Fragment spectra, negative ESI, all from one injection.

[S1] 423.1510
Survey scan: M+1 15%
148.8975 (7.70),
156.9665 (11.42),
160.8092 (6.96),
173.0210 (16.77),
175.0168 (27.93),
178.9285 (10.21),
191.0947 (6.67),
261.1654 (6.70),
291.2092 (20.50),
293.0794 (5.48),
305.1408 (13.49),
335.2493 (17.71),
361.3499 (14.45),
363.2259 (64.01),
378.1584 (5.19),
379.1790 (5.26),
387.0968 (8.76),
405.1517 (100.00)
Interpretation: Composition C17H27O12-; not identified further. A better scan would help confirm this. Some main peaks are unassigned, so the spectrum may be mixed. RT 33.4 min. Energy setting: 35.

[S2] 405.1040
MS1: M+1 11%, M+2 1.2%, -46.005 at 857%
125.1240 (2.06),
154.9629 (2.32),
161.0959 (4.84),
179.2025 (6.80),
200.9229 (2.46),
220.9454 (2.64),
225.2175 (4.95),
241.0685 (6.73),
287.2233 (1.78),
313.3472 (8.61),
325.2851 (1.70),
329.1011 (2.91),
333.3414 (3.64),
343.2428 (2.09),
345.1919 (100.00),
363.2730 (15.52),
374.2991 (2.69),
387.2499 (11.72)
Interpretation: Composition C16H21O12-; not identified further. Another ion of the same compound would help confirm this. Some main peaks are unassigned, so the spectrum may be mixed. RT 33.3 min. Energy setting: 35.

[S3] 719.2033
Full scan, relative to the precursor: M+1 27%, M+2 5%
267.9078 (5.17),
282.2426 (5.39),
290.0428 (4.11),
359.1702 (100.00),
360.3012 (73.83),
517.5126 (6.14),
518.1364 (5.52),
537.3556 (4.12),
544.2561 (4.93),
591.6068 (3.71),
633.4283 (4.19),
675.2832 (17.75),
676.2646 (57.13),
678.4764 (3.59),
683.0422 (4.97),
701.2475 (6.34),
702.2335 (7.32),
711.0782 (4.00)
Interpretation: Composition C30H39O20-; not identified further. Another ion of the same compound would help confirm this. Some main peaks are unassigned, so the spectrum may be mixed. RT 33.3 min. Energy setting: 35.

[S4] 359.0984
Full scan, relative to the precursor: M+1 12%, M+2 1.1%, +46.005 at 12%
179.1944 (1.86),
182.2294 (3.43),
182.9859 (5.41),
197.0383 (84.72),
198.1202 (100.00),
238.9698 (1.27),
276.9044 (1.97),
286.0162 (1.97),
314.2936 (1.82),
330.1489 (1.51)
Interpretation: Composition C15H19O10-; not identified further. A better scan would help confirm this. Some main peaks are unassigned, so the spectrum may be mixed. RT 33.3 min. Energy setting: 35.

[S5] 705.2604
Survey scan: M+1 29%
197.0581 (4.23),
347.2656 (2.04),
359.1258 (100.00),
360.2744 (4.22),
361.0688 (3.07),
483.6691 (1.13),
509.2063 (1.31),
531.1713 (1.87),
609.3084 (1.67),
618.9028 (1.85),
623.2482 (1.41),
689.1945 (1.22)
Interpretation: Ion formula probably C31H45O18-. A better scan would help confirm this. RT 33.3 min. Energy setting: 35.

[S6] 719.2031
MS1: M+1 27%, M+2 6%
359.1088 (100.00) [C26H15O2-],
360.1221 (46.02) [C19H20O7-•],
423.3030 (4.13),
521.5188 (3.11),
522.8041 (4.76),
528.5888 (4.44),
542.1544 (6.13),
564.7599 (8.31),
609.2626 (5.24),
674.0349 (3.50),
675.4260 (22.63),
676.3030 (9.90),
681.2741 (5.39),
681.9708 (3.14),
697.7855 (5.00),
701.3551 (10.37),
702.3058 (7.78),
703.0206 (5.33)
Interpretation: Ion formula probably C30H39O20-. RT 33.4 min. Energy setting: 35.

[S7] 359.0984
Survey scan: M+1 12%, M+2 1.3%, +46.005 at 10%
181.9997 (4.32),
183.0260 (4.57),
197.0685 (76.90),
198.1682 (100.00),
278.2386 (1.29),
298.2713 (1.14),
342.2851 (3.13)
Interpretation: Composition C15H19O10-; not identified further. A better scan would help confirm this. Some main peaks are unassigned, so the spectrum may be mixed. RT 33.3 min. Energy setting: 35.

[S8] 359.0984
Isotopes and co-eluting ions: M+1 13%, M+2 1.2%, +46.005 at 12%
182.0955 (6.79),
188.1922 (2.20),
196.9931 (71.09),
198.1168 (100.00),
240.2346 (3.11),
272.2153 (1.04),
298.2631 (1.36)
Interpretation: Composition C15H19O10-; not identified further. A better scan would help confirm this. Some main peaks are unassigned, so the spectrum may be mixed. RT 33.3 min. Energy setting: 35.

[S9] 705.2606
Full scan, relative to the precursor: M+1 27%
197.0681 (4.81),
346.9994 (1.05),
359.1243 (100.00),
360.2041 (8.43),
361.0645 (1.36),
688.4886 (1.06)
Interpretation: Ion formula probably C31H45O18-. A better scan would help confirm this. Some main peaks are unassigned, so the spectrum may be mixed. RT 33.3 min. Energy setting: 35.

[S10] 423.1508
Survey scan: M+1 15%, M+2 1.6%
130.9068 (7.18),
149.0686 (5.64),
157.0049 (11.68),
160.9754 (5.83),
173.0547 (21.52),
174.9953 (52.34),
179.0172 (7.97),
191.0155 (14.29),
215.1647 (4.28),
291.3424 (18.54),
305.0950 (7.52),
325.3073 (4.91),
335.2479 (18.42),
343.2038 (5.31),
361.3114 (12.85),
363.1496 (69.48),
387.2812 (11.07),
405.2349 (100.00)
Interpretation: Composition C17H27O12-; not identified further. A better scan would help confirm this. Some main peaks are unassigned, so the spectrum may be mixed. RT 33.4 min. Energy setting: 35.

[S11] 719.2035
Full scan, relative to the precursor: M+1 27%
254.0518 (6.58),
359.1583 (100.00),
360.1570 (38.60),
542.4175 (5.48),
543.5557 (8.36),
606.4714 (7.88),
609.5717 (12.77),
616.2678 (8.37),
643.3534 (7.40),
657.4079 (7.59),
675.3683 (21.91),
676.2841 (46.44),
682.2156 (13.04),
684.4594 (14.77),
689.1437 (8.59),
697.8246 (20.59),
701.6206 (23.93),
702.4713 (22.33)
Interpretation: Composition C30H39O20-; not identified further. Another ion of the same compound would help confirm this. Some main peaks are unassigned, so the spectrum may be mixed. RT 33.3 min. Energy setting: 35.

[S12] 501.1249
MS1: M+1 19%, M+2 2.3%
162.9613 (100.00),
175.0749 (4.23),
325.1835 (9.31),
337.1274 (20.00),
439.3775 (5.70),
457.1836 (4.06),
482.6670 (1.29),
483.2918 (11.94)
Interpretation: Composition C21H25O14-; not identified further. A better scan would help confirm this. Some main peaks are unassigned, so the spectrum may be mixed. RT 33.4 min. Energy setting: 35.

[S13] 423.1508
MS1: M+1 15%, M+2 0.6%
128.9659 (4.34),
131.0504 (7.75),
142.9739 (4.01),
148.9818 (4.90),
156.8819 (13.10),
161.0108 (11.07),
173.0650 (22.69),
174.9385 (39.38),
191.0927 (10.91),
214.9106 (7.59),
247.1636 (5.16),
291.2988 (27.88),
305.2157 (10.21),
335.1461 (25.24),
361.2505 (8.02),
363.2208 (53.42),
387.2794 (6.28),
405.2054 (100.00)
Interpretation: Composition C17H27O12-; not identified further. A better scan would help confirm this. Some main peaks are unassigned, so the spectrum may be mixed. RT 33.4 min. Energy setting: 35.

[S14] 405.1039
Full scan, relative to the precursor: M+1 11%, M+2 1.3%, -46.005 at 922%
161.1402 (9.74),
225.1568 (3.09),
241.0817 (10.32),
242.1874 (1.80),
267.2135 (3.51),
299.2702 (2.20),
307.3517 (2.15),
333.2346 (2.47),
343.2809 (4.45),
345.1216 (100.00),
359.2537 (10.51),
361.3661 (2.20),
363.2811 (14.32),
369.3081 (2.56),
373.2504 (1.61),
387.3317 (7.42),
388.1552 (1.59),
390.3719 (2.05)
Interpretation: Composition C16H21O12-; not identified further. Another ion of the same compound would help confirm this. RT 33.4 min. Energy setting: 35.

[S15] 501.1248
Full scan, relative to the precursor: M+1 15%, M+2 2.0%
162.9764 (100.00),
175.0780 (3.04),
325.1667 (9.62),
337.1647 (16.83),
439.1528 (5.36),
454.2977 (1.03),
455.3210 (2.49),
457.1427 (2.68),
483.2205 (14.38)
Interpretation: Composition C21H25O14-; not identified further. A better scan would help confirm this. Some main peaks are unassigned, so the spectrum may be mixed. RT 33.4 min. Energy setting: 35.

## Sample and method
Listed for the study as a whole: Petroselinum crispum, blank sample
Instrument: LTQ-FT (Thermo Fisher Scientific)
Sample: organism: Petroselinum crispum; cultivar: Paramount; treatment: greenhouse grown, 34S labeled; tissue: shoot
Title: LC-MS analysis of parsley
Accession: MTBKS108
